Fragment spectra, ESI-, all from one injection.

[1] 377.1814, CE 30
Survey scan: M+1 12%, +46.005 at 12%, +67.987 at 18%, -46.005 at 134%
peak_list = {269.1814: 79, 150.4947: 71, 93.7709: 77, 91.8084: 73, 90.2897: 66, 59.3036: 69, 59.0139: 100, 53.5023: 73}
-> The ion is C17H29O9-. A better scan would help confirm this. Some main peaks are unassigned, so the spectrum may be mixed. tR 6.9 min.

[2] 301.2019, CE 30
peak_list = {87.0451: (29, "C4H7O2-"), 87.0085: (32, "C3H3O3-"), 70.6310: 24, 59.0139: (100, "C2H3O2-")}
-> The ion is C16H29O5-. Confidence 0.97. The spectrum may be mixed. tR 6.9 min.

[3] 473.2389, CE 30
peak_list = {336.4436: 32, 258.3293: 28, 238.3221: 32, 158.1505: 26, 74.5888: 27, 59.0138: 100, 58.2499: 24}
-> Best ion formula, uncertain: C23H37O10-. Another ion of the same compound would help confirm this. The spectrum may be mixed. tR 6.9 min.

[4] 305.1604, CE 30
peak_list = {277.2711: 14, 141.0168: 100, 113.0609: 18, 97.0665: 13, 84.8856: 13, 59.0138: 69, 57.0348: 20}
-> Best ion formula, uncertain: C14H25O7-. A better scan would help confirm this. The spectrum may be mixed. tR 6.9 min.

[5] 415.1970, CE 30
peak_list = {394.6837: 23, 378.7786: 18, 228.8904: 19, 91.9861: 17, 88.8802: 20, 87.0084: (28, "C3H3O3-"), 59.0137: (100, "C2H3O2-")}
-> Best ion formula, uncertain: C20H31O9-. Confidence 0.50. The spectrum may be mixed. tR 6.9 min.

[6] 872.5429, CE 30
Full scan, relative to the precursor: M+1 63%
peak_list = {798.5209: (29, "C47H75O8P-•"), 303.2316: 10, 301.2166: (84, "C20H29O2-"), 295.2283: (16, "C18H31O3-"), 289.2182: (100, "C19H29O2-"), 287.1995: 15, 257.2273: (20, "C19H29-"), 245.2279: (11, "C18H29-"), 177.0413: (9, "C6H9O6-")}
-> Probably PC 40:9, C48H78NO8P, as [M+HCOO]-. Confidence 0.88. tR 6.9 min.

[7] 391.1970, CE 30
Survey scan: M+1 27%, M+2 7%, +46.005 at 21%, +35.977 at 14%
peak_list = {233.9973: 25, 145.0510: (25, "C6H9O4-"), 131.1489: 25, 87.0090: (24, "C3H3O3-"), 59.9804: 22, 59.0139: (100, "C2H3O2-")}
-> Best ion formula, uncertain: C18H31O9-. A better scan would help confirm this. Confidence 0.71. tR 6.9 min.

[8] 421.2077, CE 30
peak_list = {97.0665: (66, "C6H9O-"), 63.4858: 68, 61.9885: 73, 59.0137: (100, "C2H3O2-")}
-> The ion is C19H33O10-. A better scan would help confirm this. Confidence 0.92. The spectrum may be mixed. tR 6.9 min.

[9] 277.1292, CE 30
peak_list = {217.1084: (58, "C10H17O5- (C2H4O2 lost)"), 169.3217: 32, 105.4892: 35, 96.6284: 30, 59.0139: (100, "C2H3O2-")}
-> The ion is C12H21O7-. Confidence 0.94. The spectrum may be mixed. tR 6.9 min.

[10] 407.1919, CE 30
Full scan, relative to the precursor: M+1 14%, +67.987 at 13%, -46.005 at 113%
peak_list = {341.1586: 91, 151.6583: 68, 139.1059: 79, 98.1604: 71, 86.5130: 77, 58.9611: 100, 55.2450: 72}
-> Best ion formula, uncertain: C18H31O10-. A better scan would help confirm this. Some main peaks are unassigned, so the spectrum may be mixed. tR 6.9 min.

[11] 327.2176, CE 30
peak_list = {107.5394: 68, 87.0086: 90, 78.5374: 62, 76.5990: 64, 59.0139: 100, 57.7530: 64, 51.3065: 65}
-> Best ion formula, uncertain: C18H31O5-. The spectrum may be mixed. tR 6.9 min.

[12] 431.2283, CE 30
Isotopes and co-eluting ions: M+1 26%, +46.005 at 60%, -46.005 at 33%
peak_list = {167.2486: 45, 143.0716: (38, "C7H11O3-"), 87.0092: (51, "C3H3O3-"), 65.1575: 34, 59.0140: (100, "C2H3O2-")}
-> Best ion formula, uncertain: C21H35O9-. Confidence 0.68. tR 6.9 min.

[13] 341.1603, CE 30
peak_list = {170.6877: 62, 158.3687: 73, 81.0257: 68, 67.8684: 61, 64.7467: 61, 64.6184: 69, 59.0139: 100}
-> The ion is C17H25O7-. A better scan would help confirm this. Some main peaks are unassigned, so the spectrum may be mixed. The spectrum may be mixed. tR 6.9 min.

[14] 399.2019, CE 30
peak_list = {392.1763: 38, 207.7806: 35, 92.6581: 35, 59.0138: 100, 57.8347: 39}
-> Best ion formula, uncertain: C20H31O8-. Some main peaks are unassigned, so the spectrum may be mixed. The spectrum may be mixed. tR 6.9 min.

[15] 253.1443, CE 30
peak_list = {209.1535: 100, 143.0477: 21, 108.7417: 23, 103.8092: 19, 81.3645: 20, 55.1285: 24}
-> The ion is C14H21O4-. A better scan would help confirm this. The spectrum may be mixed. tR 6.9 min.

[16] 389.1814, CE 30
peak_list = {87.0087: (14, "C3H3O3-"), 86.5547: 7, 59.0138: (100, "C2H3O2-"), 57.8201: 8, 53.9334: 6}
-> The ion is C18H29O9-. Confidence 0.91. The spectrum may be mixed. tR 6.9 min.

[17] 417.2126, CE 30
peak_list = {397.0320: 12, 382.1060: 10, 207.2526: 9, 71.0746: 9, 59.0138: (100, "C2H3O2-"), 55.8965: 9}
-> The ion is C20H33O9-. A better scan would help confirm this. Confidence 0.95. The spectrum may be mixed. tR 6.9 min.

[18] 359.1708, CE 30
peak_list = {286.2859: 12, 87.0089: (14, "C3H3O3-"), 61.2293: 12, 59.0139: (100, "C2H3O2-")}
-> The ion is C17H27O8-. Confidence 0.91. The spectrum may be mixed. tR 6.9 min.

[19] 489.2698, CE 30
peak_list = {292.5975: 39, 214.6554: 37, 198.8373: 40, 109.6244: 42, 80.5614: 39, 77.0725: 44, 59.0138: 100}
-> Best ion formula, uncertain: C24H41O10-. Another ion of the same compound would help confirm this. Some main peaks are unassigned, so the spectrum may be mixed. The spectrum may be mixed. tR 6.9 min.

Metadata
Species: Caenorhabditis elegans
Mass spectrometer: Thermo Orbitrap ID-X Tribrid
Medium: NGM plates with OP50, 51 mM NaCl
Genotype: osm-8(dr170) mutant
Time: day 1 adult
Method: negative mode lipidomics, C18
Material: whole worms (day 1 adults)
This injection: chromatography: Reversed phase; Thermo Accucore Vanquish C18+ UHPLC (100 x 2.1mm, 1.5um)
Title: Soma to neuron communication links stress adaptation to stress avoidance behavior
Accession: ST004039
